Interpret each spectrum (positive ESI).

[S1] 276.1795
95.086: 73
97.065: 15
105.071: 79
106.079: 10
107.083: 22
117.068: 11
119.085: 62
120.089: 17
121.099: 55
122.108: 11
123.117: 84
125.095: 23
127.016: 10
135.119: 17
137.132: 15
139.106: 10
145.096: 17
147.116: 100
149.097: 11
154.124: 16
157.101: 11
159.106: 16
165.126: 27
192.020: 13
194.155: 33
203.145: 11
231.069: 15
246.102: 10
Tentative formulas, best first: C13H26NO5+, score 0.63. Assuming C13H26NO5+: main product ions: 194.155 C12H20NO+, 165.126 C11H17O+, 157.101 C12H13+, 154.124 C9H16NO+, 149.097 C10H13O+, 147.116 C11H15+, 137.132 C10H17+, 135.119 C10H15+, 125.095 C8H13O+, 123.117 C9H15+, 119.085 C9H11+, 105.071 C8H9+, 97.065 C6H9O+, 95.086 C7H11+. It comes off at 3.1 min.

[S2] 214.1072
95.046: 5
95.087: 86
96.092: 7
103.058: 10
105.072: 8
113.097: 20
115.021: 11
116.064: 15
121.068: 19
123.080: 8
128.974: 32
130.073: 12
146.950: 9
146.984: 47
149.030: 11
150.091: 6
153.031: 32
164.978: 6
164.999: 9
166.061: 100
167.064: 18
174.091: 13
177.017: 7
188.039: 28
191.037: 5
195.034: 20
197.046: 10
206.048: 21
Ion formula probably C10H16NO4+. Much of the strong signal is not assigned to this ion. It comes off at 2.2 min.

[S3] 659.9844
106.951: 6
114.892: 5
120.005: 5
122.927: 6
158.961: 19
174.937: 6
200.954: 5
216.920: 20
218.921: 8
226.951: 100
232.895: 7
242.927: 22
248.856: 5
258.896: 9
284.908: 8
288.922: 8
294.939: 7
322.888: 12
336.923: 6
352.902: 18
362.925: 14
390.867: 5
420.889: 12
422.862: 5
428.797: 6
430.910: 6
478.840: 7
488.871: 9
Likely inorganic or metal-containing ion. This scan alone may not settle the call. It comes off at 0.2 min.

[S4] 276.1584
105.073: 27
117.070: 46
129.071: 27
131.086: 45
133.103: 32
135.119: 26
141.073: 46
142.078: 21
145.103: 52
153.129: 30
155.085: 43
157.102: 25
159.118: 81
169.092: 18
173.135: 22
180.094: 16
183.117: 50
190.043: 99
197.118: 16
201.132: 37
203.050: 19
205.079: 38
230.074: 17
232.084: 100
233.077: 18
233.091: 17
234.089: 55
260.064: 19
Ion C16H22NO3+, likely [M+H]+ of C16H21NO3; structure open. Much of the strong signal is not assigned to this ion. It comes off at 3.6 min.

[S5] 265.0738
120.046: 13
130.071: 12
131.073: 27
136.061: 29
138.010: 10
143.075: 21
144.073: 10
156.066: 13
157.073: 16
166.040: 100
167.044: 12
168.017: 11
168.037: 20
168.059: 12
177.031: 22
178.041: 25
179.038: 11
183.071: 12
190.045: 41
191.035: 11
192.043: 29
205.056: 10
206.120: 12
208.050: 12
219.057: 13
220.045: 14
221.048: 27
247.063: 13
Losses from the precursor: H2O to 247.063, C2H5NO2 to 190.045. It comes off at 0.6 min.

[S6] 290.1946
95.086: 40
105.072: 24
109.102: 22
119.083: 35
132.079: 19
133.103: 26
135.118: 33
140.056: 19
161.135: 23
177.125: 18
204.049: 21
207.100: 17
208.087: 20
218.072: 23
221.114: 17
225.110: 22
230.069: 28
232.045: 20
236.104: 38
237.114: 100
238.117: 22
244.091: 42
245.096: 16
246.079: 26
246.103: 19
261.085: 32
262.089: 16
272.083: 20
Fragments with one fitting formula: 135.118 C10H15+, 109.102 C8H13+, 95.086 C7H11+. It comes off at 3.6 min.

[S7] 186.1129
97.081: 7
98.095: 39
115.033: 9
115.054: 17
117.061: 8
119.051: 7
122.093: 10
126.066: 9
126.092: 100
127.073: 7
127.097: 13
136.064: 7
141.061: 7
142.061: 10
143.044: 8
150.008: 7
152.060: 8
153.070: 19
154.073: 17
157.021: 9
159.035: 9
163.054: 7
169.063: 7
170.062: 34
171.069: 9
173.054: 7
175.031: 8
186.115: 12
Ion formula probably C9H16NO3+. It comes off at 2.9 min.
Fragment ions: 98.095: C6H12N+ (loss of C3H4O3); 115.054: C9H7+ (loss of H9NO3); 119.051: C8H7O+ (loss of CH9NO2); 126.092: C7H12NO+ (loss of C2H4O2)

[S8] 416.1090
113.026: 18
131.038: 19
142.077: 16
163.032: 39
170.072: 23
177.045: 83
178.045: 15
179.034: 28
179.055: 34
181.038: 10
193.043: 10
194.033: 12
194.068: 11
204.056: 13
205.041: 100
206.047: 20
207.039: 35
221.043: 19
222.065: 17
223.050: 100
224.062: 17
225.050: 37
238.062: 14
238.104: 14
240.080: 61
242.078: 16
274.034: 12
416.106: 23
Losses from the precursor: C6H8O6 to 240.080. Tentative formulas, best first: C17H23NO9P+, score 0.43. It comes off at 1.3 min.

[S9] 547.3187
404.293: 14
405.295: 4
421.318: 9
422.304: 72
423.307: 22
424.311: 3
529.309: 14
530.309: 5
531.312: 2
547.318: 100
Losses from the precursor: H2O to 529.309. Tentative formulas, best first: C30H47N2O5S+, score 0.21; C26H47N2O10+, score 0.13; C33H43N2O5+, score 0.09. It comes off at 3.9 min.

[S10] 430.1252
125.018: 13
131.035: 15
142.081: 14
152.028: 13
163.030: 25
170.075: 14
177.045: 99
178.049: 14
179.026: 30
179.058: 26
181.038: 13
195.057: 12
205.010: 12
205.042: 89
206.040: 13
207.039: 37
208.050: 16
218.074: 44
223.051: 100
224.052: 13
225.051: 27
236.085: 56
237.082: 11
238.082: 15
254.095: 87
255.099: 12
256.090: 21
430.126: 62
Ion C19H25ClNO8+, likely [M+H]+ of C19H24ClNO8; structure open. Class: Organooxygen compounds. It comes off at 1.3 min.
Fragment ions: 131.035: C5H7O4+; 152.028: C8H7ClN+; 163.030: C10H8Cl+; 170.075: C9H13ClN+; 177.045: C11H10Cl+; 179.026: C10H8ClO+; 195.057: C11H12ClO+; 205.010: C4H10ClO7+; 205.042: C12H10ClO+; 218.074: C13H13ClN+; 223.051: C12H12ClO2+; 225.051: C8H14ClO5+; 236.085: C13H15ClNO+; 238.082: C9H17ClNO4+; 254.095: C13H17ClNO2+; 256.090: C16H15ClN+; 430.126: C19H25ClNO8+ precursor
Possible structures for C19H24ClNO8 [M+H]+ (probability): 0.13 CNC1(c2ccccc2Cl)CCCC(OC2OC(C(=O)O)C(O)C(O)C2O)C1=O (in silico); 0.05 CNC1(c2ccccc2Cl)CC(OC2OC(C(=O)O)C(O)C(O)C2O)CCC1=O (in silico); 0.82 something else

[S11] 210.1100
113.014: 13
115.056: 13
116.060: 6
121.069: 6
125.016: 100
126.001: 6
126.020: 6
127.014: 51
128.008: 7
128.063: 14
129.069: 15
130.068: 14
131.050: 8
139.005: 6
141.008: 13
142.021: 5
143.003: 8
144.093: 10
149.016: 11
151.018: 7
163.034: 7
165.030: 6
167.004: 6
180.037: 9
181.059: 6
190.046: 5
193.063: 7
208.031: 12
Ion formula probably C11H16NO3+. This scan alone may not settle the call. Much of the strong signal is not assigned to this ion. It comes off at 3.3 min.

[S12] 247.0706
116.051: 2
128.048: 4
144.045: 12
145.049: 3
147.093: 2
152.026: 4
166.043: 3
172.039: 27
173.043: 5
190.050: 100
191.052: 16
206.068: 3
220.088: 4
Ion C12H11N2O4+, likely [M+H]+ of C12H10N2O4; structure open. It comes off at 2.9 min.
Fragment ions: 144.045: C9H6NO+; 172.039: C10H6NO2+ (loss of C2H5NO2); 190.050: C10H8NO3+ (loss of C2H3NO)

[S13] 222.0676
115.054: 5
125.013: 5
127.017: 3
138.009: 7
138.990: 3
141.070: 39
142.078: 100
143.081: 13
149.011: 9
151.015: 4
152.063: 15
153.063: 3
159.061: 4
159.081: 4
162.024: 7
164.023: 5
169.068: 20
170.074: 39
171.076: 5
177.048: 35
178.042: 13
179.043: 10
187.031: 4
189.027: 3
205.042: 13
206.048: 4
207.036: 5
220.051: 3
Tentatively Dehydronorketamine, NC1(c2ccccc2Cl)CCC=CC1=O (C12H12ClNO, [M+H]+). Class: Benzene and substituted derivatives. It comes off at 2.5 min.
Fragment ions: 115.054: C9H7+; 138.009: C7H5ClN+ (loss of C5H8O); 141.070: C11H9+ (loss of CH4ClNO); 159.081: C11H11O+ (loss of CH2ClN); 177.048: C11H10Cl+ (loss of CH3NO); 178.042: C10H9ClN+ (loss of C2H4O); 205.042: C12H10ClO+ (loss of NH3)
Possible structures for C12H12ClNO [M+H]+ (probability): 0.62 Dehydronorketamine, NC1(c2ccccc2Cl)CCC=CC1=O; 0.38 something else

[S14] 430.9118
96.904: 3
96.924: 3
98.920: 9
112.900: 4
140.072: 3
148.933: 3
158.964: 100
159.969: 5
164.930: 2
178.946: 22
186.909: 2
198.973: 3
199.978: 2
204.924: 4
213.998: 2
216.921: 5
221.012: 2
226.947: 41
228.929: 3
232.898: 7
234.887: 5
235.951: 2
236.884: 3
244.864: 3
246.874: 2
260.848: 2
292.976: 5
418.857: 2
Likely inorganic or metal-containing ion. This scan alone may not settle the call. It comes off at 0.2 min.

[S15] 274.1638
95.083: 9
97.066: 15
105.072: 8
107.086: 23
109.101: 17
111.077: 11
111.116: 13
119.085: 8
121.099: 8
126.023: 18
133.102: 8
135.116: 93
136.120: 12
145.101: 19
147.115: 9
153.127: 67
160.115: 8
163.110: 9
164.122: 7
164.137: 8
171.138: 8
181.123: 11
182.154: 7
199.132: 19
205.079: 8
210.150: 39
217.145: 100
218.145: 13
Ion formula probably C13H24NO5+. It comes off at 3.7 min.
Fragment ions: 97.066: C6H9O+; 107.086: C8H11+; 109.101: C8H13+; 111.116: C8H15+; 119.085: C9H11+; 133.102: C10H13+; 135.116: C10H15+; 145.101: C11H13+; 147.115: C11H15+; 153.127: C10H17O+; 171.138: C10H19O2+; 181.123: C11H17O2+ (loss of C2H7NO3); 182.154: C11H20NO+ (loss of C2H4O4); 199.132: C11H19O3+ (loss of C2H5NO2); 210.150: C12H20NO2+ (loss of CH2O2 + H2O); 217.145: C11H21O4+ (loss of C2H3NO)

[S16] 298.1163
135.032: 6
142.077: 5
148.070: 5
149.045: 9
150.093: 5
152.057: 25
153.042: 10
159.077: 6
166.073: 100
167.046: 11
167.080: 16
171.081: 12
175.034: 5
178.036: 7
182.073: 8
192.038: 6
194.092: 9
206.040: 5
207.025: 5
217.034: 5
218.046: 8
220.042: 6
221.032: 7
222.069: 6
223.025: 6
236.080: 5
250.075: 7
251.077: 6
Ion formula probably C11H16N5O5+. Class: Purine nucleosides. It comes off at 0.5 min.
Fragment ions: 150.093: C9H12NO+; 152.057: C5H6N5O+; 153.042: C5H5N4O2+; 159.077: C6H11N2O3+; 166.073: C6H8N5O+; 167.046: C7H7N2O3+; 178.036: C6H4N5O2+; 194.092: C9H12N3O2+; 217.034: C9H5N4O3+ (loss of C2H11NO2); 251.077: C10H11N4O4+ (loss of CH5NO)

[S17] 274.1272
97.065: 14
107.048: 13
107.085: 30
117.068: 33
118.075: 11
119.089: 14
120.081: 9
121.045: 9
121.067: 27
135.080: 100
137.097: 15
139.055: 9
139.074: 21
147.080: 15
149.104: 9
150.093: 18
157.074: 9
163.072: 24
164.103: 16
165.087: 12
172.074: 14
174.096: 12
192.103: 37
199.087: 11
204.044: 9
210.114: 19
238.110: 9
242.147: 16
Losses from the precursor: CH2O2 + H2O to 210.114. Tentative formulas, best first: C12H20NO6+, score 0.58. Assuming C12H20NO6+: main product ions: 210.114 C11H16NO3+, 192.103 C11H14NO2+, 172.074 C11H10NO+, 150.093 C9H12NO+, 147.080 C10H11O+, 139.074 C8H11O2+, 139.055 C11H7+, 137.097 C9H13O+, 135.080 C9H11O+, 121.067 C8H9O+, 120.081 C8H10N+, 117.068 C9H9+, 107.085 C8H11+, 107.048 C7H7O+, 97.065 C6H9O+. It comes off at 2.5 min.

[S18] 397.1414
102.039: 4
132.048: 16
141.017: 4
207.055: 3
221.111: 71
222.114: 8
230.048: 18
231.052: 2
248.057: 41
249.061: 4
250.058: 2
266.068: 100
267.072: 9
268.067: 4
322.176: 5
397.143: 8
Losses from the precursor: C6H8O6 to 221.111. Tentative formulas, best first: C18H25N2O6S+, score 0.14. It comes off at 3.0 min.

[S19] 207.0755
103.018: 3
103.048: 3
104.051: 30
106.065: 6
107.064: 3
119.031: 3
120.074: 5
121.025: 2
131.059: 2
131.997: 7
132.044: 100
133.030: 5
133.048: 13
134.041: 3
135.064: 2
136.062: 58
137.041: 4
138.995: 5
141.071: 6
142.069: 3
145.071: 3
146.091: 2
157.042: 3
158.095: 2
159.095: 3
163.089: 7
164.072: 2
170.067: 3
Ion formula probably C10H11N2O3+. This ion alone may not settle the call. It comes off at 0.6 min.
Fragment ions: 106.065: C7H8N+; 132.044: C8H6NO+ (loss of C2H5NO2)

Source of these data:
Source given for the study: animalia
Mass spectrometer: maXis
Preparation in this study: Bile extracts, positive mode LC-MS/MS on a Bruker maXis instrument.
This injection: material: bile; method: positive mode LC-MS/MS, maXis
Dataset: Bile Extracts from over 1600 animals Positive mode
